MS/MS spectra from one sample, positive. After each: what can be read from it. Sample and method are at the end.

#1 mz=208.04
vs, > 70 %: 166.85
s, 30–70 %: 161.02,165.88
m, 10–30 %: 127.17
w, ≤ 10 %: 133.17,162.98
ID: Reads as inorganic or metal-containing ion. A better scan would help confirm this. RT 826 s.

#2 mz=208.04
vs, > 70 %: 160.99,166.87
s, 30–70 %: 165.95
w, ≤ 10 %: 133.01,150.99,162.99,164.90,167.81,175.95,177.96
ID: Reads as inorganic or metal-containing ion. RT 827 s.

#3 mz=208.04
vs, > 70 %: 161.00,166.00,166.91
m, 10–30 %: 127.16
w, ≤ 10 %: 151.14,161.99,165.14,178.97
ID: Reads as inorganic or metal-containing ion. A better scan would help confirm this. RT 829 s.

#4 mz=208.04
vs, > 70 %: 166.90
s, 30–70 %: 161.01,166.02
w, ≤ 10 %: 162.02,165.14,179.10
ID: Reads as inorganic or metal-containing ion. A better scan would help confirm this. RT 829 s.

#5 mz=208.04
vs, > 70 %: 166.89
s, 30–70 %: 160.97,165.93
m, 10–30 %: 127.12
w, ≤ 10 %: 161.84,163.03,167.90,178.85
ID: Reads as inorganic or metal-containing ion. A better scan would help confirm this. RT 831 s.

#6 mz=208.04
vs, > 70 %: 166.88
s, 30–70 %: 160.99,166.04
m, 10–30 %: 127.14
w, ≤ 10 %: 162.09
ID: Reads as inorganic or metal-containing ion. A better scan would help confirm this. RT 832 s.

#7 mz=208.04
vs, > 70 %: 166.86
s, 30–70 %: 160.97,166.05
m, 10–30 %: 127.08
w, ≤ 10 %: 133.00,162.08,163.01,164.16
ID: Reads as inorganic or metal-containing ion. A better scan would help confirm this. RT 833 s.

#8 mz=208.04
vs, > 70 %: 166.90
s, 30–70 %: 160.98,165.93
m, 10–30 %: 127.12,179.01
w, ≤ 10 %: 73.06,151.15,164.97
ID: Reads as inorganic or metal-containing ion. A better scan would help confirm this. RT 834 s.

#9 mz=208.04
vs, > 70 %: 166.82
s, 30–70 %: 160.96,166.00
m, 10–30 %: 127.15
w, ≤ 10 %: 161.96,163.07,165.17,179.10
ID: Reads as inorganic or metal-containing ion. A better scan would help confirm this. RT 835 s.

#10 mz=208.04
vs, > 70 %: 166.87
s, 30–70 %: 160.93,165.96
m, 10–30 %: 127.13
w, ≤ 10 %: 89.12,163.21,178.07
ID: Reads as inorganic or metal-containing ion. A better scan would help confirm this. RT 836 s.

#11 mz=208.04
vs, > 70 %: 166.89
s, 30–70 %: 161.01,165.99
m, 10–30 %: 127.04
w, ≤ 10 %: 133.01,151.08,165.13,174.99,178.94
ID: Reads as inorganic or metal-containing ion. A better scan would help confirm this. RT 837 s.

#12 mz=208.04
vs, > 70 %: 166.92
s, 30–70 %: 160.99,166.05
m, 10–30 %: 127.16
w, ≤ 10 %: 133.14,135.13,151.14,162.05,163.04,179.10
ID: Reads as inorganic or metal-containing ion. A better scan would help confirm this. RT 838 s.

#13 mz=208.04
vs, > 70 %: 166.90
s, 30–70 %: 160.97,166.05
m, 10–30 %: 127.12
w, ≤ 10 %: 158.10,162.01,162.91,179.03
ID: Reads as inorganic or metal-containing ion. RT 840 s.

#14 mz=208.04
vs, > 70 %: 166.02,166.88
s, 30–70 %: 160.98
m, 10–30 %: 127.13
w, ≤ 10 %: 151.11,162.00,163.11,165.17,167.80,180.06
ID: Reads as inorganic or metal-containing ion. A better scan would help confirm this. RT 840 s.

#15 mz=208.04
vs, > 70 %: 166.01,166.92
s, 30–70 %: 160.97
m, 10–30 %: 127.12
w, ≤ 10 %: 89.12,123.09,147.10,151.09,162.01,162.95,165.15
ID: Reads as inorganic or metal-containing ion. A better scan would help confirm this. RT 842 s.

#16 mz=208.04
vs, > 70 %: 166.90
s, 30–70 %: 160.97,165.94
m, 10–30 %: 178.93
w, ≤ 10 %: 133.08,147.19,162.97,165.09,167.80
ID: Reads as inorganic or metal-containing ion. A better scan would help confirm this. RT 843 s.

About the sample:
Source: Thalassiosira pseudonana
Acquired on: Thermo Scientific LTQ FT Ultra
Study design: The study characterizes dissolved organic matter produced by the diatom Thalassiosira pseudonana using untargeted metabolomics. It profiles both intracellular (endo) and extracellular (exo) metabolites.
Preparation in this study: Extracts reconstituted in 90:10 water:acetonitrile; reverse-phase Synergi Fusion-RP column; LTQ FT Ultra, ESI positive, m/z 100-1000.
Run details: extract: 90:10 water:acetonitrile; method: reverse phase LC, LTQ FT Ultra, ESI positive
Title: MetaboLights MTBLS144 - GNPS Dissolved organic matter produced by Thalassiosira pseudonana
Tags: Thalassiosira pseudonana
